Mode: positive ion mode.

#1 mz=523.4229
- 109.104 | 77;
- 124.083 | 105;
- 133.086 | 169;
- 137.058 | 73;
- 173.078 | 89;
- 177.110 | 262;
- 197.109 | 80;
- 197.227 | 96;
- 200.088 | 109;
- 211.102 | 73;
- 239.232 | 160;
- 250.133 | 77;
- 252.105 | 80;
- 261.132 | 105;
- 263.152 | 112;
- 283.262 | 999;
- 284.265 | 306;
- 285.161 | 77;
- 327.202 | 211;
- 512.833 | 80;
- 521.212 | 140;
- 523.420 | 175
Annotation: C28H59O8+; most likely C28H58O8 as [M+H]+. No structure assigned. Likely class: Organooxygen compounds. A better scan would help confirm this. It comes off at 7.3 min.
Annotated peaks: 137.058 C8H9O2+; 173.078 C8H13O4+; 197.227 C14H29+; 261.132 C12H21O6+; 283.262 C18H35O2+; 327.202 C14H31O8+; 523.420 C28H59O8+ precursor
Chance of each structure for C28H58O8 [M+H]+: 0.36 CCCCCCCCCCCCCCOCCOCCOCCOCCOCCOCCOCCO; 0.64 other

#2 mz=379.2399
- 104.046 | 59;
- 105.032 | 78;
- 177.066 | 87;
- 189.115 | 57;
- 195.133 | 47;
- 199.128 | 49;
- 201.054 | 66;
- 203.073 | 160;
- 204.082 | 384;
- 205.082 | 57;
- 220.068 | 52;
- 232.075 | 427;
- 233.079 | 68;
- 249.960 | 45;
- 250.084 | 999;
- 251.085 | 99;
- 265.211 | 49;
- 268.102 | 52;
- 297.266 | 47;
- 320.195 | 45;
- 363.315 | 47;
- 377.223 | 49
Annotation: [M+NH4]+ of C24H27NO2; best candidate, uncertain: Octocrylene, CCCCC(CC)COC(=O)C(C#N)=C(c1ccccc1)c1ccccc1. It comes off at 7.3 min.
Annotated peaks: 105.032 C7H5O+; 177.066 C9H9N2O2+; 204.082 C15H10N+; 250.084 C16H12NO2+; 320.195 C22H26NO+
Chance of each structure for C24H27NO2 [M+NH4]+: 0.53 Octocrylene, CCCCC(CC)COC(=O)C(C#N)=C(c1ccccc1)c1ccccc1; 0.47 other

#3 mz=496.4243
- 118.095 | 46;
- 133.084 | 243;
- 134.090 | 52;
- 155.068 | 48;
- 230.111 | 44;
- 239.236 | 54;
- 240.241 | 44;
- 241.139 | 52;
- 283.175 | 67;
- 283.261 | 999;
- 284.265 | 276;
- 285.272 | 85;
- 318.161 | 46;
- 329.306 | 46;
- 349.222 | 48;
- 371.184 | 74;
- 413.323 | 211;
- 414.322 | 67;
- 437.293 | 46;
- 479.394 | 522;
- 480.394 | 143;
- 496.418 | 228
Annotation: Best ion formula, uncertain: C26H58NO7+. A better scan would help confirm this. It comes off at 7.4 min.

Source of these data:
Organism: Homo sapiens
Acquired on: maXis
Preparation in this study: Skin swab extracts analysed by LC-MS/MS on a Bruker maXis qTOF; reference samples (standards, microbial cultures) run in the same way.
Material: skin swab
Data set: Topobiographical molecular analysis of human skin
